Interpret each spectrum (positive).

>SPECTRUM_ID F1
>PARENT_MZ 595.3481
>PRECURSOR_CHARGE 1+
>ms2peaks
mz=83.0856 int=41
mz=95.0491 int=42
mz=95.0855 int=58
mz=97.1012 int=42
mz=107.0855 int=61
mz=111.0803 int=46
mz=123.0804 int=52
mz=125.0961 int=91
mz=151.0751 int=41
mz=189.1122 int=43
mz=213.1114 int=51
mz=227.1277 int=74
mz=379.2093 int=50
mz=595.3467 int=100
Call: Tentative composition C30H52NaO10+. This scan alone may not settle the call. Eluted at 3.1 min.
Peak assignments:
- m/z 83.0856 C6H11+
- m/z 95.0491 C6H7O+
- m/z 95.0855 C7H11+
- m/z 97.1012 C7H13+
- m/z 107.0855 C8H11+
- m/z 111.0803 C7H11O+
- m/z 151.0751 C9H11O2+
- m/z 189.1122 C9H17O4+
- m/z 213.1114 C11H17O4+
- m/z 227.1277 C12H19O4+
- m/z 595.3467 precursor

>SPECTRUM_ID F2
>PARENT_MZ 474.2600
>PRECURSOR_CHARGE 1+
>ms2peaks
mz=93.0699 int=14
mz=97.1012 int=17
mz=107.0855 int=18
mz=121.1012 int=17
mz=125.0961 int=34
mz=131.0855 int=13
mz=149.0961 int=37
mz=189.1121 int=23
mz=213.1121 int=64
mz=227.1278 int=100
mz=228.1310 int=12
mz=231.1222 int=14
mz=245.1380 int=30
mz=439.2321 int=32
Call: Tentative composition C21H42NNaO7P+. This spectrum alone may not be enough to confirm it. Eluted at 3.1 min.
Peak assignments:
- m/z 93.0699 C7H9+
- m/z 97.1012 C7H13+
- m/z 107.0855 C8H11+
- m/z 131.0855 C10H11+
- m/z 189.1121 C9H17O4+
- m/z 213.1121 C11H17O4+
- m/z 227.1278 C12H19O4+

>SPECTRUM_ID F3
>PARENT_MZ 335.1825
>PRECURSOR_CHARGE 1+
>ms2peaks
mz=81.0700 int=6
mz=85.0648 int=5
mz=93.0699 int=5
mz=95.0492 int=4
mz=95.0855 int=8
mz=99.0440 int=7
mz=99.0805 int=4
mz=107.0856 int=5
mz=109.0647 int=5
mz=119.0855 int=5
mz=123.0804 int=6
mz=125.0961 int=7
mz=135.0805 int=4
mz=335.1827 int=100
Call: C17H28NaO5+; most likely C17H28O5 as [M+Na]+. No structure assigned. This scan alone may not settle the call. Eluted at 3.2 min.
Peak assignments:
- m/z 81.0700 C6H9+
- m/z 85.0648 C5H9O+
- m/z 93.0699 C7H9+
- m/z 95.0492 C6H7O+
- m/z 95.0855 C7H11+
- m/z 99.0440 C5H7O2+
- m/z 99.0805 C6H11O+
- m/z 107.0856 C8H11+
- m/z 109.0647 C7H9O+
- m/z 119.0855 C9H11+
- m/z 335.1827 precursor

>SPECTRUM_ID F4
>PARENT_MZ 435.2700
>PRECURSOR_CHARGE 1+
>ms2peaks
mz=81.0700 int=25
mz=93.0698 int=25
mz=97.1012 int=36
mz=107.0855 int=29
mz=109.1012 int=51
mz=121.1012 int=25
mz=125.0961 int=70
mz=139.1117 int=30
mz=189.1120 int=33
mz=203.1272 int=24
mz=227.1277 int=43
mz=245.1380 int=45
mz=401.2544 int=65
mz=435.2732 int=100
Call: Tentative composition C23H40NaO6+. Another ion of the same compound would help confirm this. Eluted at 3.1 min.
Peak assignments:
- m/z 81.0700 C6H9+
- m/z 93.0698 C7H9+
- m/z 97.1012 C7H13+
- m/z 107.0855 C8H11+
- m/z 109.1012 C8H13+
- m/z 139.1117 C9H15O+
- m/z 189.1120 C9H17O4+
- m/z 203.1272 C10H19O4+
- m/z 227.1277 C12H19O4+
- m/z 245.1380 C12H21O5+
- m/z 435.2732 precursor

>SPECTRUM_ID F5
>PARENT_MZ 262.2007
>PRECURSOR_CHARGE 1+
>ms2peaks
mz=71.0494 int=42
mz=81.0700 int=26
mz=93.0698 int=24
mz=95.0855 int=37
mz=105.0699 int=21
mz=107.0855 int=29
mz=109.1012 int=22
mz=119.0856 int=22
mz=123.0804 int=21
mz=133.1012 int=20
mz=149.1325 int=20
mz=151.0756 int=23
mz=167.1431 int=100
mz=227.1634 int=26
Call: C13H28NO4+; most likely C13H24O4 as [M+NH4]+. No structure assigned. Eluted at 3.1 min.
Peak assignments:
- m/z 71.0494 C4H7O+
- m/z 81.0700 C6H9+
- m/z 93.0698 C7H9+
- m/z 95.0855 C7H11+
- m/z 105.0699 C8H9+
- m/z 107.0855 C8H11+
- m/z 109.1012 C8H13+
- m/z 119.0856 C9H11+
- m/z 149.1325 C11H17+
- m/z 167.1431 C11H19O+ loss of C2H9NO3
- m/z 227.1634 C13H23O3+ loss of H2O + NH3

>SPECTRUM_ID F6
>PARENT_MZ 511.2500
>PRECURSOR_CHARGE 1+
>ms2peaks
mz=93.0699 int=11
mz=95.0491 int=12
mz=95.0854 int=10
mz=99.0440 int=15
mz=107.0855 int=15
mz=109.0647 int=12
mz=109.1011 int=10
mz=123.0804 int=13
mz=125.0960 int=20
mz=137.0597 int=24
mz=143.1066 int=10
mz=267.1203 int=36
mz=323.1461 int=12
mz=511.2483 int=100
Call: Tentative composition C24H40NaO10+. Eluted at 3.1 min.
Peak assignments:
- m/z 93.0699 C7H9+
- m/z 95.0491 C6H7O+
- m/z 95.0854 C7H11+
- m/z 99.0440 C5H7O2+
- m/z 107.0855 C8H11+
- m/z 109.0647 C7H9O+
- m/z 109.1011 C8H13+
- m/z 137.0597 C8H9O2+
- m/z 143.1066 C8H15O2+
- m/z 267.1203 C12H20NaO5+
- m/z 323.1461 C15H24NaO6+
- m/z 511.2483 precursor

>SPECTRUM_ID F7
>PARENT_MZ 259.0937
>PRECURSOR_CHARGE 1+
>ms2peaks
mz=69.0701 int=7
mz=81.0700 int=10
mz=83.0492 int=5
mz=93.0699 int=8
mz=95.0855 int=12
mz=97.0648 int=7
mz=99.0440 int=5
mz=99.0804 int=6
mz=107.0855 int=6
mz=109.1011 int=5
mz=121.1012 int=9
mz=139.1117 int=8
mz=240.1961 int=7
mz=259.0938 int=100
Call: C13H16NaO4+; most likely C13H16O4 as [M+Na]+. No structure assigned. Eluted at 3.1 min.
Peak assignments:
- m/z 69.0701 C5H9+
- m/z 81.0700 C6H9+
- m/z 83.0492 C5H7O+
- m/z 93.0699 C7H9+
- m/z 95.0855 C7H11+
- m/z 97.0648 C6H9O+
- m/z 99.0440 C5H7O2+
- m/z 99.0804 C6H11O+
- m/z 107.0855 C8H11+
- m/z 109.1011 C8H13+
- m/z 139.1117 C9H15O+
- m/z 259.0938 precursor

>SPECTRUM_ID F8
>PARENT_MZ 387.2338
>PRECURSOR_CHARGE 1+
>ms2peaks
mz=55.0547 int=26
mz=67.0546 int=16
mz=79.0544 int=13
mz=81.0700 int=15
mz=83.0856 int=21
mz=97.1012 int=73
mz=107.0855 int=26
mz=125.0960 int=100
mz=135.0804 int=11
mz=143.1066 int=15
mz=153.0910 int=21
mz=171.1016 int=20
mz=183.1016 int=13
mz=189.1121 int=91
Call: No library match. Candidate ion formulas, none certain: C15H35N2O9+ (94% of fragment height). By mass alone: 107.0855 C8H11+, 97.1012 C7H13+, 83.0856 C6H11+, 81.0700 C6H9+, 79.0544 C6H7+, 67.0546 C5H7+, 55.0547 C4H7+. Eluted at 3.1 min.

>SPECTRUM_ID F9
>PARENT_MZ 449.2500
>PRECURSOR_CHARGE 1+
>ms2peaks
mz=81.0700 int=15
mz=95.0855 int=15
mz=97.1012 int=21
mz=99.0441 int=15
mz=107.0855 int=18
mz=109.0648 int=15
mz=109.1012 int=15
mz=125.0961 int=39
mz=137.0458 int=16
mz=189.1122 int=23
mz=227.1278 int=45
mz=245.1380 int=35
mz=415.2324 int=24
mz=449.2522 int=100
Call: C23H38NaO7+; most likely C23H38O7 as [M+Na]+. No structure assigned. Another ion of the same compound would help confirm this. Eluted at 3.1 min.
Peak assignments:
- m/z 81.0700 C6H9+
- m/z 95.0855 C7H11+
- m/z 97.1012 C7H13+
- m/z 99.0441 C5H7O2+
- m/z 107.0855 C8H11+
- m/z 109.0648 C7H9O+
- m/z 109.1012 C8H13+
- m/z 189.1122 C9H17O4+
- m/z 227.1278 C12H19O4+
- m/z 245.1380 C12H21O5+
- m/z 449.2522 precursor

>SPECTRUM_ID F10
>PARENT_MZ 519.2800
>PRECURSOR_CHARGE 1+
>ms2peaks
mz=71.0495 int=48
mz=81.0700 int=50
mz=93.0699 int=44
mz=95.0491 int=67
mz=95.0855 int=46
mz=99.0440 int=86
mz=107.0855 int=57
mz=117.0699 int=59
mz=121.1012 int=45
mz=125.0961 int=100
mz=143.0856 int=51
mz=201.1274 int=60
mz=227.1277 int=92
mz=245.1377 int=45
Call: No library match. Candidate ion formulas, none certain: C25H43O11+ (100% of fragment height). By mass alone: 143.0856 C11H11+, 117.0699 C9H9+, 107.0855 C8H11+, 95.0855 C7H11+, 93.0699 C7H9+, 81.0700 C6H9+, 71.0495 C4H7O+. Eluted at 3.1 min.

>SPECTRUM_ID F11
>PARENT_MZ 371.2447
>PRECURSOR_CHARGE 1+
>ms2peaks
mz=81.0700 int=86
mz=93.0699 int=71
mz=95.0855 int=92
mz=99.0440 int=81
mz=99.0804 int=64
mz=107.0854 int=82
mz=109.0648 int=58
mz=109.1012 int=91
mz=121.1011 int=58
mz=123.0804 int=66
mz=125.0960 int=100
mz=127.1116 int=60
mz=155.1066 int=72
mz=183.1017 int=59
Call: Tentative composition C20H35O6+. Another ion of the same compound would help confirm this. Eluted at 3.1 min.
Peak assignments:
- m/z 81.0700 C6H9+
- m/z 93.0699 C7H9+
- m/z 95.0855 C7H11+
- m/z 99.0440 C5H7O2+
- m/z 99.0804 C6H11O+
- m/z 107.0854 C8H11+
- m/z 109.0648 C7H9O+
- m/z 109.1012 C8H13+
- m/z 127.1116 C8H15O+
- m/z 155.1066 C9H15O2+
- m/z 183.1017 C10H15O3+

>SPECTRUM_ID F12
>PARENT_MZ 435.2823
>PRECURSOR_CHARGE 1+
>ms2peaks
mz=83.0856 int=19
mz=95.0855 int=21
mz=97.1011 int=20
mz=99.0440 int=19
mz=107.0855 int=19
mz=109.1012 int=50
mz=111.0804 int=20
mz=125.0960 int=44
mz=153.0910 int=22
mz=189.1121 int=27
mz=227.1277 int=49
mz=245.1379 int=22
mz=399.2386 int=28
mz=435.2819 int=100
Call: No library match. No confident formula. By mass alone: 109.1012 C8H13+, 107.0855 C8H11+, 97.1011 C7H13+, 95.0855 C7H11+, 83.0856 C6H11+. Eluted at 3.1 min.

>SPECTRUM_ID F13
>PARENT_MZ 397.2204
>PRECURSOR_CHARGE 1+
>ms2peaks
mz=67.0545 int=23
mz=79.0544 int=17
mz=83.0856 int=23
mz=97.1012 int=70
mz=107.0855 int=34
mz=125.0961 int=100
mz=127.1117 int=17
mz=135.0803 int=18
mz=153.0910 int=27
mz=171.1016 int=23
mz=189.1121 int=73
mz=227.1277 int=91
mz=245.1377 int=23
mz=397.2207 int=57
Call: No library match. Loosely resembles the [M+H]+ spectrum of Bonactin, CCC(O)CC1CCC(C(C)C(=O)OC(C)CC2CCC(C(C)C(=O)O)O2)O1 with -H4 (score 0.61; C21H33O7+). Candidate ion formulas, none certain: C21H33O7+ (100% of fragment height). By mass alone: 107.0855 C8H11+, 97.1012 C7H13+, 83.0856 C6H11+, 79.0544 C6H7+, 67.0545 C5H7+. Eluted at 3.1 min.

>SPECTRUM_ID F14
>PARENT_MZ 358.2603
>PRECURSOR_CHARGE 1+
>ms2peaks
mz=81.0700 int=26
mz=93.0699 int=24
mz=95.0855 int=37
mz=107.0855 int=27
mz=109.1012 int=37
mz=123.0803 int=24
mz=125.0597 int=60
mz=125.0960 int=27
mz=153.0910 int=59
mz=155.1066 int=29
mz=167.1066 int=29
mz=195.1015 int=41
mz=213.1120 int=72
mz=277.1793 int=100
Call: C19H36NO5+; most likely C19H32O5 as [M+NH4]+. No structure assigned. Eluted at 3.1 min.
Peak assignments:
- m/z 81.0700 C6H9+
- m/z 93.0699 C7H9+
- m/z 95.0855 C7H11+
- m/z 107.0855 C8H11+
- m/z 109.1012 C8H13+
- m/z 125.0597 C7H9O2+
- m/z 153.0910 C9H13O2+
- m/z 155.1066 C9H15O2+
- m/z 167.1066 C10H15O2+
- m/z 195.1015 C11H15O3+
- m/z 213.1120 C11H17O4+
- m/z 277.1793 C17H25O3+ loss of C2H11NO2

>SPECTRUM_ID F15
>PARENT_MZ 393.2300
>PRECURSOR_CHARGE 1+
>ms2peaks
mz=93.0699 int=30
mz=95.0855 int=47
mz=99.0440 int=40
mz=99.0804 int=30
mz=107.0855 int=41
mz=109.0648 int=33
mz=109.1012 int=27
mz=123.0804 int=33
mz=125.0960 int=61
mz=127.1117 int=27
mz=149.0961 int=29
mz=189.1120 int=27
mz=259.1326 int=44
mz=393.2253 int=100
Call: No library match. No confident formula. By mass alone: 109.1012 C8H13+, 107.0855 C8H11+, 95.0855 C7H11+, 93.0699 C7H9+. Eluted at 3.1 min.

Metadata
Organism: Homo sapiens
Mass spectrometer: Q Exactive
Material: oral cavity swab
Method: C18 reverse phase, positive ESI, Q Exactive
Time: day 8
Extract: ethanol-water (9:1)
